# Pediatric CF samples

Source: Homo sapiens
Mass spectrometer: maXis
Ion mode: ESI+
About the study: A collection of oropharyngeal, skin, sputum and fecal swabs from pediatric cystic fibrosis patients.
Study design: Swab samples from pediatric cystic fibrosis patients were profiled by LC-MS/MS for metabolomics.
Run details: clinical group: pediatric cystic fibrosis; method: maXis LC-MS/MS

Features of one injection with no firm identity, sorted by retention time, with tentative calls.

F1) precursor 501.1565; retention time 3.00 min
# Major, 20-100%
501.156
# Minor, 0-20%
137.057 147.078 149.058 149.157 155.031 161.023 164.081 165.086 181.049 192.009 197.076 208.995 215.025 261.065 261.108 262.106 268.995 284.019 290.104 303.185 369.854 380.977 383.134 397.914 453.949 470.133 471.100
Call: Composition C20H30NaO13+; not identified further. This ion alone may not settle the call.

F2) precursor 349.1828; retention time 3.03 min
# Major, 20-100%
125.059 [C7H9O2+] 153.054 [C8H9O3+] 154.063 [C8H10O3+•] 185.082 349.181 [precursor]
# Minor, 0-20%
106.066 106.096 110.038 111.045 113.030 113.999 114.038 117.055 [C5H9O3+] 118.077 126.061 127.032 139.041 140.046 141.051 149.059 [C9H9O2+] 155.037 160.994 170.056 [C8H10O4+•] 174.051 186.084 193.076 197.064 239.023
Call: [M+Na]+ of C14H30O8; a weak lead is heptaethylene glycol, OCCOCCOCCOCCOCCOCCOCCO or something close to it. This ion alone may not settle the call.

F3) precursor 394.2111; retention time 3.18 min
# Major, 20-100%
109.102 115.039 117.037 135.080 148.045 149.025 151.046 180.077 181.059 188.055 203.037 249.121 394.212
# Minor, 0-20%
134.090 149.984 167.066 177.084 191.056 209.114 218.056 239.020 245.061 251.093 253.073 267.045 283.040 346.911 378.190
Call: Ion formula probably C23H28N3O3+. This scan alone may not settle the call.

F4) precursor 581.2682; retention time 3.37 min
# Major, 20-100%
265.142 [C15H21O4+] 267.156 [C13H24NaO4+] 268.157 337.103 [C18H18NaO5+]
# Minor, 0-20%
78.991 135.046 172.954 181.046 [C7H10NaO4+] 193.078 207.100 [C12H15O3+] 237.158 239.119 265.104 [C12H18NaO5+] 267.120 [C12H20NaO5+] 269.116 [C17H17O3+] 271.109 [C18H16NaO+] 274.073 281.132 283.149 305.103 311.094 335.070 338.106 365.135 [C20H22NaO5+] 384.966 396.068 401.098 413.093
Call: Ion formula probably C31H42NaO9+. This scan alone may not settle the call.

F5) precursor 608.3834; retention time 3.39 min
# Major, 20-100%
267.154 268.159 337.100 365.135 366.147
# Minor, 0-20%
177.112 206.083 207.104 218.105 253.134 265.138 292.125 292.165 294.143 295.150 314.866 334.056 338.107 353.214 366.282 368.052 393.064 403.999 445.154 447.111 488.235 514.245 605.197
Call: Ion formula probably C26H58NO14+. This scan alone may not settle the call. Much of the strong signal is not assigned to this ion.

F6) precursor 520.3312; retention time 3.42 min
# Major, 20-100%
89.060 [C4H9O2+] 133.085 [C6H13O3+] 177.111 [C8H17O4+] 337.103
# Minor, 0-20%
87.043 116.044 134.088 181.011 182.034 218.090 219.103 221.137 [C10H21O5+] 223.162 237.069 243.075 248.000 272.062 277.115 303.072 309.126 313.099 338.107 353.147 365.132 373.138 415.256 503.298 517.256
Call: Likely undecaethylene glycol, OCCOCCOCCOCCOCCOCCOCCOCCOCCOCCOCCO (C22H46O12, [M+NH4]+). Class: Organooxygen compounds.
Possible structures for C22H46O12 [M+NH4]+ (probability): undecaethylene glycol, OCCOCCOCCOCCOCCOCCOCCOCCOCCOCCOCCO 0.83 | CCOC(O)COCCOCCOCCOCCOCCOCCOCCOCCOCCO 0.10 | other 0.07

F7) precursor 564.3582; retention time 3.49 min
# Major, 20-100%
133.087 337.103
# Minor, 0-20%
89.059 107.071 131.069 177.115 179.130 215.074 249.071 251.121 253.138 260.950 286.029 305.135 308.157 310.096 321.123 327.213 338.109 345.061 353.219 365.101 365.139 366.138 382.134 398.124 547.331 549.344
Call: Ion formula probably C24H54NO13+. This scan alone may not settle the call. Much of the strong signal is not assigned to this ion.

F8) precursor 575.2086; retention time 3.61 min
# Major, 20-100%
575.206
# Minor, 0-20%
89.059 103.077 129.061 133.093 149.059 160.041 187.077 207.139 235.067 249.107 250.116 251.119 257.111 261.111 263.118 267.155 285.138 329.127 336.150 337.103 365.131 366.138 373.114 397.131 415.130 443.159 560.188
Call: Ion formula probably C27H36NaO12+. This scan alone may not settle the call.

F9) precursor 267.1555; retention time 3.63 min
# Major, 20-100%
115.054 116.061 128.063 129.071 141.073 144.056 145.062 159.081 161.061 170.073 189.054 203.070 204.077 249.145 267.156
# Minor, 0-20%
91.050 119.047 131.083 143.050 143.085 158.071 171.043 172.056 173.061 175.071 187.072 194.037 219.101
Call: Ion formula probably C13H24NaO4+. This scan alone may not settle the call.

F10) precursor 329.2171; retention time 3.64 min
# Major, 20-100%
105.034 [C7H5O+] 149.059 [C9H9O2+]
# Minor, 0-20%
95.089 97.074 115.085 116.071 [C5H10NO2+] 137.096 [C9H13O+] 155.102 159.085 163.028 167.068 [C7H9N3O2+•] 169.052 175.115 211.057 212.083 215.062 219.076 221.095 229.071 230.079 255.133 [C12H19N2O4+ (loss of C3H10N2)] 274.009 275.056 283.122 301.130 303.133 313.208 329.219 [precursor]
Call: Likely formula C15H28N4O4 ([M+H]+, ion C15H29N4O4+). This scan alone may not settle the call.
Possible structures for C15H28N4O4 [M+H]+ (probability): CCCCCC(=O)CCC(=O)NC(CCCNC(=N)N)C(=O)O (in silico) 0.10 | CC(C)CCC(=O)CCC(=O)NC(CCCNC(=N)N)C(=O)O (in silico) 0.03 | other 0.87

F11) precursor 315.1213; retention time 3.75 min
# Major, 20-100%
105.034 [C7H5O+] 149.058
# Minor, 0-20%
77.039 [C6H5+] 105.067 106.036 150.063 154.938
Call: [M+H]+ of C18H18O5; best candidate, uncertain: Diethylene glycol dibenzoate, O=C(OCCOCCOC(=O)c1ccccc1)c1ccccc1. Class: Benzene and substituted derivatives. This scan alone may not settle the call.
Possible structures for C18H18O5 [M+H]+ (probability): Diethylene glycol dibenzoate, O=C(OCCOCCOC(=O)c1ccccc1)c1ccccc1 0.68 | other 0.32

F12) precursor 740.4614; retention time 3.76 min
# Major, 20-100%
89.060 [C4H9O2+] 133.085 [C6H13O3+] 134.093 177.112 [C8H17O4+] 221.135 723.434 [C32H67O17+ (loss of NH3)] 724.441 740.457 [precursor]
# Minor, 0-20%
117.092 [C6H13O2+] 159.096 175.096 [C8H15O4+] 196.053 219.127 223.147 [C17H19+] 265.166 [C15H23NO3+•] 285.025 331.122 [C11H23O11+] 353.209 [C23H29O3+] 365.138 [C22H21O5+] 371.222 399.251 [C25H35O4+] 425.102 427.225 433.075 441.277 533.163 577.227 725.426
Call: Likely HO-PEG16-OH, OCCOCCOCCOCCOCCOCCOCCOCCOCCOCCOCCOCCOCCOCCOCCOCCO (C32H66O17, [M+NH4]+). Class: Organooxygen compounds.
Possible structures for C32H66O17 [M+NH4]+ (probability): HO-PEG16-OH, OCCOCCOCCOCCOCCOCCOCCOCCOCCOCCOCCOCCOCCOCCOCCOCCO 0.90 | other 0.10

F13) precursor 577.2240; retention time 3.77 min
# Major, 20-100%
265.139 [C13H22NaO4+] 337.104 [C18H18NaO5+] 365.135 [C20H22NaO5+] 577.223 [precursor]
# Minor, 0-20%
149.063 167.067 [C7H12NaO3+] 225.144 227.163 233.082 243.083 [C9H16NaO6+] 243.110 261.104 262.110 263.123 264.087 266.144 267.157 [C13H24NaO4+] 319.157 333.162 334.058 335.173 338.107 340.073 354.119 366.139 368.091 434.664 445.186 [C24H29O8+]
Call: Ion formula probably C27H38NaO12+. This ion alone may not settle the call.

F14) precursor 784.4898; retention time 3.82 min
# Major, 20-100%
133.086 [C6H13O3+] 177.113 767.463 [C34H71O18+ (loss of NH3)] 784.485 [precursor]
# Minor, 0-20%
89.060 [C4H9O2+] 131.070 [C6H11O3+] 166.055 175.101 221.138 [C10H21O5+] 223.150 239.150 265.159 [C19H21O+] 267.181 275.093 309.188 337.098 [C9H21O13+] 353.219 371.220 [C23H31O4+] 397.125 397.242 [C18H37O9+] 415.661 467.124 473.138 501.287 568.149 727.320 768.463 770.772
Call: [M+NH4]+ of C34H70O18; probably HO-PEG17-OH, OCCOCCOCCOCCOCCOCCOCCOCCOCCOCCOCCOCCOCCOCCOCCOCCOCCO or a near isomer. Class: Organooxygen compounds.
Possible structures for C34H70O18 [M+NH4]+ (probability): HO-PEG17-OH, OCCOCCOCCOCCOCCOCCOCCOCCOCCOCCOCCOCCOCCOCCOCCOCCOCCO 0.33 | other 0.67

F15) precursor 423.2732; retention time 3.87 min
# Major, 20-100%
133.086 167.069 [C9H11O3+] 177.112 193.085 [C11H13O3+]
# Minor, 0-20%
87.044 [C4H7O2+] 89.058 90.065 144.075 161.060 [C10H9O2+] 162.977 163.075 [C10H11O2+] 168.078 177.007 179.074 180.988 183.063 205.083 206.079 209.081 [C11H13O4+] 217.090 218.096 219.133 240.112 245.065 271.082 283.165 284.138 387.175
Call: Ion formula probably C24H39O6+.

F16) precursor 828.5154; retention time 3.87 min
# Major, 20-100%
89.062 133.086 [C6H13O3+] 177.111 [C8H17O4+] 221.134 441.272 [C23H39NO7+•] 811.494 828.515 [precursor]
# Minor, 0-20%
175.101 178.114 178.129 225.135 239.140 265.161 266.164 269.134 272.157 309.186 407.203 473.102 483.166 485.291 513.254 522.975 679.405 720.277 763.011 812.466 825.950
Call: Ion formula probably C36H78NO19+. This scan alone may not settle the call.

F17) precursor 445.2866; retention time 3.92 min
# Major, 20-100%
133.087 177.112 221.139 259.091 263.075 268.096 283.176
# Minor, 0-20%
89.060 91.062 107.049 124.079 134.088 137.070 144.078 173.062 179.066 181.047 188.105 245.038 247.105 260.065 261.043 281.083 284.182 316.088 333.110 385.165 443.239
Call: Low-mass fragments fit 107.049 C7H7O+, 89.060 C4H9O2+.

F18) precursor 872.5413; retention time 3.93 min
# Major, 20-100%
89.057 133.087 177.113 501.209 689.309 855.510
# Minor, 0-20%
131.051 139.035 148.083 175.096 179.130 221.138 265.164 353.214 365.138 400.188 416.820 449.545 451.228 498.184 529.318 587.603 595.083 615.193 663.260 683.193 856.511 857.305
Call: Likely formula C38H78O20 ([M+NH4]+, ion C38H82NO20+).

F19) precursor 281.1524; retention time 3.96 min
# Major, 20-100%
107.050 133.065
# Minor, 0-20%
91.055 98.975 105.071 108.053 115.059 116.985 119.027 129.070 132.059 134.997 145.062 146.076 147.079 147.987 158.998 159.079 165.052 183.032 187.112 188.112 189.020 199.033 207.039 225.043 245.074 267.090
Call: Composition C19H21O2+; not identified further. This scan alone may not settle the call.
